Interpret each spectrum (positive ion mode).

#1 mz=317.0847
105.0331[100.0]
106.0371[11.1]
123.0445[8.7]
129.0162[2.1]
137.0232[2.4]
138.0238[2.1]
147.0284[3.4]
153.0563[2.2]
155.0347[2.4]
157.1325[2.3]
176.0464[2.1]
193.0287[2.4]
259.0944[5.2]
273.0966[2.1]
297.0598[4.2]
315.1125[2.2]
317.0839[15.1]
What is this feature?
Low-mass fragments fit 123.0445 C7H7O2+, 105.0331 C7H5O+. No confident formula. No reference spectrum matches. Retention time: 1.0 min.

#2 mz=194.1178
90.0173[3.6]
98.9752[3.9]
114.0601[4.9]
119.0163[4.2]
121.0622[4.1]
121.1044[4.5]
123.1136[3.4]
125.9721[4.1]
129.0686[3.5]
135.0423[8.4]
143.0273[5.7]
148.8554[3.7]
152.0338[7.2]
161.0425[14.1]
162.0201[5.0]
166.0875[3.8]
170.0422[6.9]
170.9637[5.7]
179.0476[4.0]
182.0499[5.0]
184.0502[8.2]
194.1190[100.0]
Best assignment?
Best ion formula, uncertain: C11H16NO2+. Retention time: 1.0 min.

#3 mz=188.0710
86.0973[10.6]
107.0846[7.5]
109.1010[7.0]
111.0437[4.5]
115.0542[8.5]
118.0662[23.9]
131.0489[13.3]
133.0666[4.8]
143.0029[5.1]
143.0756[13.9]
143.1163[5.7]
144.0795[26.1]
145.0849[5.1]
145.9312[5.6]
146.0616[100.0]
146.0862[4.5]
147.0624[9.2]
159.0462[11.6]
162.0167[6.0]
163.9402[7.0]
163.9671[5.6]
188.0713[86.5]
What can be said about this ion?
Composition C11H10NO2+; not identified further. Retention time: 1.0 min.

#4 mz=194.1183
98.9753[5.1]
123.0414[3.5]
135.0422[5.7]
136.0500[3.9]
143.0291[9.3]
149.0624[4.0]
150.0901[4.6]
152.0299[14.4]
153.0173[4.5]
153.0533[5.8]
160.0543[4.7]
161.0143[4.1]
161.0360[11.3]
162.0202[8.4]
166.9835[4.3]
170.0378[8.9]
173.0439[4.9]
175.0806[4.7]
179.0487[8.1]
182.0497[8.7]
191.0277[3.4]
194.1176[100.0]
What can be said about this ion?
Best ion formula, uncertain: C11H16NO2+. A better scan would help confirm this. Retention time: 1.0 min.

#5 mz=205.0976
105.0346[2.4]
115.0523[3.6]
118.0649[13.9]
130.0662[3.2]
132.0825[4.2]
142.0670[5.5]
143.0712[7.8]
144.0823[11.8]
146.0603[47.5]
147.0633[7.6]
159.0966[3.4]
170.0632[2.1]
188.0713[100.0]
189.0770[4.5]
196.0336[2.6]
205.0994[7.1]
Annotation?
[M+H]+ of C11H12N2O2, probably Tryptophan, NC(Cc1c[nH]c2ccccc12)C(=O)O. Class: Indoles and derivatives. A better scan would help confirm this. Retention time: 1.1 min.
Peaks:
  205.0994 precursor
  188.0713 C11H10NO2+
  146.0603 C9H8NO+
  118.0649 C8H8N+
Candidates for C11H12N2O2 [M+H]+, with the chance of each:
  Tryptophan, NC(Cc1c[nH]c2ccccc12)C(=O)O, p=72%
  other, p=28%

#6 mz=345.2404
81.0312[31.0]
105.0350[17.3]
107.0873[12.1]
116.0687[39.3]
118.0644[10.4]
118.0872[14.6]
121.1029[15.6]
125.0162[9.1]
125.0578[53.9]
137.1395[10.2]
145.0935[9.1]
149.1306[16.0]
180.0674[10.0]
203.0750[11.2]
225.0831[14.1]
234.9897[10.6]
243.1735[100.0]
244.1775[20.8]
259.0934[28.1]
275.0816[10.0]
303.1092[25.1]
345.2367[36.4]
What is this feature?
Best ion formula, uncertain: C20H34NaO3+. Retention time: 1.1 min.

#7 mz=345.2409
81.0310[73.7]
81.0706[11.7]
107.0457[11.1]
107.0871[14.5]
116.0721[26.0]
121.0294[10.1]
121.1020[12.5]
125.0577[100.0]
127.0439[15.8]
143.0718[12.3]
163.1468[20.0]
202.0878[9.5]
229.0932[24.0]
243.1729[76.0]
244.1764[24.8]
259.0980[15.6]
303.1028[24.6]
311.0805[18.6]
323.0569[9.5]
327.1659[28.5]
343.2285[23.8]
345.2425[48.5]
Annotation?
Best ion formula, uncertain: C20H34NaO3+. A better scan would help confirm this. Retention time: 1.1 min.
Peaks:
  345.2425 precursor
  243.1729 C15H24NaO+
  125.0577 C5H10NaO2+
  121.1020 C9H13+
  121.0294 C7H5O2+
  81.0706 C6H9+
  81.0310 C3H6NaO+

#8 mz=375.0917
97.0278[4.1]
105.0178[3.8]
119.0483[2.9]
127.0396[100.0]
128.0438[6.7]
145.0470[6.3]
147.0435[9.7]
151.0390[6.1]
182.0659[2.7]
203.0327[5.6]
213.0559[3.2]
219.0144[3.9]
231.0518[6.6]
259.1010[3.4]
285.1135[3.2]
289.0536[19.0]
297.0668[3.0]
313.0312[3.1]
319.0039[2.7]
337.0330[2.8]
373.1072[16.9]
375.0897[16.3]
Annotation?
Low-mass fragments fit 127.0396 C6H7O3+. Formula candidates: C14H14F3N4O5+ 0.08. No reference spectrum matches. Retention time: 1.1 min.

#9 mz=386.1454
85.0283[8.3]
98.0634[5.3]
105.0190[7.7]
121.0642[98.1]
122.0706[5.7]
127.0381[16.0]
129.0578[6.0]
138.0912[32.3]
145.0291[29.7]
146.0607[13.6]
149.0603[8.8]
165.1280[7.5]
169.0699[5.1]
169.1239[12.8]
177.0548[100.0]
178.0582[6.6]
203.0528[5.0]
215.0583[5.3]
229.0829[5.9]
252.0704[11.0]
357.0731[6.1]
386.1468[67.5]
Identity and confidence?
C17H24NO9+; most likely C17H23NO9 as [M+H]+. No structure assigned. Retention time: 1.1 min.
Peaks:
  386.1468 precursor
  177.0548 C10H9O3+
  169.0699 C5H13O6+
  165.1280 C11H17O+
  149.0603 C9H9O2+
  146.0607 C9H8NO+
  145.0291 C9H5O2+
  138.0912 C8H12NO+
  121.0642 C8H9O+
  105.0190 C3H5O4+
  85.0283 C4H5O2+
Candidates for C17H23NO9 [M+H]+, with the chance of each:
  NCCc1ccc(OC2OC(COC(=O)CC(=O)O)C(O)C(O)C2O)cc1 (in silico), p=21%
  other, p=79%

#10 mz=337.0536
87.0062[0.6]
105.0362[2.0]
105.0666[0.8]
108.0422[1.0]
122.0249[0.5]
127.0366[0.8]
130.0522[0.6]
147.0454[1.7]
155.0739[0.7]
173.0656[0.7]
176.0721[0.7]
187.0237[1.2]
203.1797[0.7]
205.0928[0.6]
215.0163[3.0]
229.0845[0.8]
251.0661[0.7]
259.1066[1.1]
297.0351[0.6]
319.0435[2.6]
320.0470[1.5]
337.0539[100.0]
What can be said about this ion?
C13H14NaO9+; most likely C13H14O9 as [M+Na]+. No structure assigned. Retention time: 1.1 min.

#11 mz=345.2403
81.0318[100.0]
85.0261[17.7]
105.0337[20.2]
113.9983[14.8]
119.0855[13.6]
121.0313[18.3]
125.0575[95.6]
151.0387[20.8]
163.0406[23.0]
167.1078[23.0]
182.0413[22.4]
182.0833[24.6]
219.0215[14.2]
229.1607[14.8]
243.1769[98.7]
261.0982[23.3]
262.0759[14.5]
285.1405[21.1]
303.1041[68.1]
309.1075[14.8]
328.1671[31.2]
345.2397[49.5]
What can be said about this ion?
Best ion formula, uncertain: C20H34NaO3+. Much of the strong signal is not assigned to this ion. Retention time: 1.1 min.

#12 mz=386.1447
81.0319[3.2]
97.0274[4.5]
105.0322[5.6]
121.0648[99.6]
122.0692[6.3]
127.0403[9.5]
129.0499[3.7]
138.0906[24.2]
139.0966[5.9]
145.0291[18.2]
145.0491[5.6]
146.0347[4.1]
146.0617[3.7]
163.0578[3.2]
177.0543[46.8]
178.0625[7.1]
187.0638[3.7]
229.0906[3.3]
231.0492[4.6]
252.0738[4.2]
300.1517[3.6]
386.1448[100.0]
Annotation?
Best ion formula, uncertain: C17H24NO9+. A better scan would help confirm this. Retention time: 1.1 min.
Peaks:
  386.1448 precursor
  177.0543 C10H9O3+
  145.0491 C6H9O4+
  145.0291 C9H5O2+
  121.0648 C8H9O+

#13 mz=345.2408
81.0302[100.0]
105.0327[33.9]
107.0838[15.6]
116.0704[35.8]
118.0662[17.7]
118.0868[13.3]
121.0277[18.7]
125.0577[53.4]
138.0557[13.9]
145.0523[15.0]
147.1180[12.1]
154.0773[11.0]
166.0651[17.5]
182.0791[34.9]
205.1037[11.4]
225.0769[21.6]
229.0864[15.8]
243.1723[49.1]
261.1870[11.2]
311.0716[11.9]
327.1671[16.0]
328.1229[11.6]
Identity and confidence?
Best ion formula, uncertain: C20H34NaO3+. A better scan would help confirm this. Retention time: 1.1 min.

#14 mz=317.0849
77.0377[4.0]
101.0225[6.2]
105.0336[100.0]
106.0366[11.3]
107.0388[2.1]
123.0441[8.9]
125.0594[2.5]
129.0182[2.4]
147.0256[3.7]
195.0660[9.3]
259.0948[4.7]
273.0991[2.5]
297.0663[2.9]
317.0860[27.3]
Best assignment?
Low-mass fragments fit 123.0441 C7H7O2+. Formula candidates: C17H17O4S+ 0.25; C11H18NaO9+ 0.13. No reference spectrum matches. Retention time: 1.1 min.

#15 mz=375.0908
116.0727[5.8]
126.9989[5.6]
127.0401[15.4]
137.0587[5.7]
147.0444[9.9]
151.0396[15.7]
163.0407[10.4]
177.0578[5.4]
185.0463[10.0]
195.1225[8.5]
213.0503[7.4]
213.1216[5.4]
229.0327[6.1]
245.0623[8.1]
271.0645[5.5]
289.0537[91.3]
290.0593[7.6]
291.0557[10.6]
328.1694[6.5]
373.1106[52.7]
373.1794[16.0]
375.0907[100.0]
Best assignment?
C13H20NaO11+; most likely C13H20O11 as [M+Na]+. No structure assigned. Retention time: 1.2 min.
Peaks:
  375.0907 precursor
  289.0537 C9H14NaO9+
  229.0327 C7H10NaO7+
  151.0396 C8H7O3+
  147.0444 C9H7O2+
Candidates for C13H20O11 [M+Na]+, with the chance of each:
  CC(C)(OC1OC(COC(=O)CC(=O)O)C(O)C(O)C1O)C(=O)O (in silico), p=15%
  other, p=85%

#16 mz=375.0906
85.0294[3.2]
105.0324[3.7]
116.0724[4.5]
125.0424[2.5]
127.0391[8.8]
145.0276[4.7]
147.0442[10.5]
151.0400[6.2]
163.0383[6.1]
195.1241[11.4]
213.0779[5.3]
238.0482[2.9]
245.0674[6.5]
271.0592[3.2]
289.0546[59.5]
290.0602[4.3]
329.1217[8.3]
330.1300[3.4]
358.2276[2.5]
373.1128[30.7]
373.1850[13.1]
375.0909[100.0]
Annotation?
Best ion formula, uncertain: C13H20NaO11+. A better scan would help confirm this. Retention time: 1.2 min.

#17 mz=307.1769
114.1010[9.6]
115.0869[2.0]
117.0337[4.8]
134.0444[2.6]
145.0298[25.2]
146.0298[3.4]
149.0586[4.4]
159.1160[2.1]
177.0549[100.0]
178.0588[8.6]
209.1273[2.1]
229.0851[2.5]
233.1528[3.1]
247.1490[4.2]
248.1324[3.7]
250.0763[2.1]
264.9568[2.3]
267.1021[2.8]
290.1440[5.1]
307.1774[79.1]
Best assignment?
C15H23N4O3+; most likely C15H22N4O3 as [M+H]+. No structure assigned. A better scan would help confirm this. Retention time: 1.2 min.
Peaks:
  307.1774 precursor
  177.0549 C10H9O3+
  117.0337 C8H5O+
Candidates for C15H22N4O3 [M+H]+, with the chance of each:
  Feruloyl agmatine, COc1cc(C=CC(=O)NCCCCNC(=N)N)ccc1O, p=39%
  other, p=61%

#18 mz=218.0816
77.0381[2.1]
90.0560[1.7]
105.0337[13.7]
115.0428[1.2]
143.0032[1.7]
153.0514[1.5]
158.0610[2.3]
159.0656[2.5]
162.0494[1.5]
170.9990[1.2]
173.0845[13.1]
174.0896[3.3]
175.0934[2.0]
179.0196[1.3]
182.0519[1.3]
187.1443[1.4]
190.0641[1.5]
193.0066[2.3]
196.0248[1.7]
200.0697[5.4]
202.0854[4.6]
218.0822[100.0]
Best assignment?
C12H12NO3+; most likely C12H11NO3 as [M+H]+. No structure assigned. Retention time: 1.2 min.
Peaks:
  218.0822 precursor
  173.0845 C11H11NO+•
  158.0610 C10H8NO+
  105.0337 C7H5O+
  77.0381 C6H5+
Candidates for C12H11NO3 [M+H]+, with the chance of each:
  4-(ethoxymethylene)-2-phenyloxazol-5-one, CCOC=C1N=C(c2ccccc2)OC1=O, p=19%
  2-(2-cyclopropyl-1,3-benzoxazol-6-yl)acetic acid, O=C(O)Cc1ccc2nc(C3CC3)oc2c1, p=3%
  other, p=78%

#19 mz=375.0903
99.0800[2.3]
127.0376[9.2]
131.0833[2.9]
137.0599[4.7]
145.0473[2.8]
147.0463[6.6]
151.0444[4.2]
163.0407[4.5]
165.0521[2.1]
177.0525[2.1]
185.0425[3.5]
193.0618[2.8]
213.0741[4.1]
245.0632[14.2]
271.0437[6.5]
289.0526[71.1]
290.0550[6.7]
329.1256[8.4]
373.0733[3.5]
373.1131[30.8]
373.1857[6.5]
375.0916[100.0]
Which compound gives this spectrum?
C13H20NaO11+; most likely C13H20O11 as [M+Na]+. No structure assigned. Retention time: 1.2 min.
Peaks:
  375.0916 precursor
  289.0526 C9H14NaO9+
  245.0632 C8H14NaO7+
  213.0741 C8H14NaO5+
  185.0425 C6H10NaO5+
  137.0599 C8H9O2+
  127.0376 C4H8NaO3+
Candidates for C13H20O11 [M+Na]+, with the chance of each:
  CC(C)(OC1OC(COC(=O)CC(=O)O)C(O)C(O)C1O)C(=O)O (in silico), p=15%
  other, p=85%

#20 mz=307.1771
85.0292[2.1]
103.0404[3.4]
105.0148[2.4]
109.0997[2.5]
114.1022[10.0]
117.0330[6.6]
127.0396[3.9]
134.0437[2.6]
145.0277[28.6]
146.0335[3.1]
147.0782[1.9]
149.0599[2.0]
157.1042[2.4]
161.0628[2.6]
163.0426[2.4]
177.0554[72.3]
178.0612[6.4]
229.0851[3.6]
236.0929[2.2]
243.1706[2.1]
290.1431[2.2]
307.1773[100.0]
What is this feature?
[M+H]+ of C15H22N4O3, probably Feruloyl agmatine, COc1cc(C=CC(=O)NCCCCNC(=N)N)ccc1O. Retention time: 1.2 min.
Peaks:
  307.1773 precursor
  177.0554 C10H9O3+ feruloyl acylium
  145.0277 C9H5O2+
  127.0396 C6H7O3+
  117.0330 C8H5O+
  114.1022 C5H12N3+
Candidates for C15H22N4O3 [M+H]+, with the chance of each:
  Feruloyl agmatine, COc1cc(C=CC(=O)NCCCCNC(=N)N)ccc1O, p=81%
  other, p=19%

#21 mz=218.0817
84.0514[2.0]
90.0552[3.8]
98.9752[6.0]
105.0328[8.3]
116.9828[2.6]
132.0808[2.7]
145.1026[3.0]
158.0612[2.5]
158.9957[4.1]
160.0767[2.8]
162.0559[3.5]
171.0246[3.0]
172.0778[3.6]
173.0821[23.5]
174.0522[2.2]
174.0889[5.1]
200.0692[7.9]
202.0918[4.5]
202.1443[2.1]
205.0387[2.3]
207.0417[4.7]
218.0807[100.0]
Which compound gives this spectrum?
Composition C12H12NO3+; not identified further. Retention time: 1.2 min.

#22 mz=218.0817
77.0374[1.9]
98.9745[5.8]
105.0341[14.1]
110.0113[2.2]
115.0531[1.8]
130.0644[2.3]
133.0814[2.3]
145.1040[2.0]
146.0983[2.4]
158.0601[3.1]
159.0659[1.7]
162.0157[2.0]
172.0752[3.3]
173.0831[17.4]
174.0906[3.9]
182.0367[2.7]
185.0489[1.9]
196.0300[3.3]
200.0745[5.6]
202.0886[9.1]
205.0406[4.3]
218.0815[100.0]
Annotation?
C12H12NO3+; most likely C12H11NO3 as [M+H]+. No structure assigned. Retention time: 1.3 min.
Peaks:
  218.0815 precursor
  174.0906 C11H12NO+
  173.0831 C11H11NO+•
  172.0752 C11H10NO+
  158.0601 C10H8NO+
  130.0644 C9H8N+
  105.0341 C7H5O+

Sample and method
Species: Citrus sinensis
MS platform: maXis 4G
Preparation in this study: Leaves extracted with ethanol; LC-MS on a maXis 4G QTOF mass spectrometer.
Material: leaf
Extract: ethanol
Method: maXis 4G LC-MS
Dataset: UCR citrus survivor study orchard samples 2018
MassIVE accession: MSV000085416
